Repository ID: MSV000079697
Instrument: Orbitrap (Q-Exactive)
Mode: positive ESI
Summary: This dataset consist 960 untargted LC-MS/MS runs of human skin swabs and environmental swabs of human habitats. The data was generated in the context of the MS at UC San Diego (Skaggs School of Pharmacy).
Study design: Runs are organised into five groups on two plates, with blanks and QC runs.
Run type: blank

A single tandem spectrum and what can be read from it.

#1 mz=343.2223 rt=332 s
343.222 100 precursor
302.149 3
301.146 3
299.249 1
299.197 7 C15H27N2O4+ (C2H4O lost)
283.266 1
263.240 4
245.230 3
241.237 2
240.232 7 C15H30NO+ (C2HNO4 lost)
215.975 1
173.135 1
164.081 3
163.075 16 C10H11O2+ (C7H20N2O3 lost)
161.134 1
147.118 1
137.134 1
135.118 1
133.087 1
123.119 3
121.102 1 C9H13+
120.967 1
116.072 1
111.118 1 C8H15+
109.102 4 C8H13+
107.086 1 C8H11+
106.088 4
105.034 12 C7H5O+
97.102 6 C7H13+
95.087 4
95.017 1
90.978 3
89.061 1
88.077 2 C4H10NO+
83.087 3
81.071 4
Annotation?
Best ion formula, uncertain: C17H31N2O5+. A better scan would help confirm this.
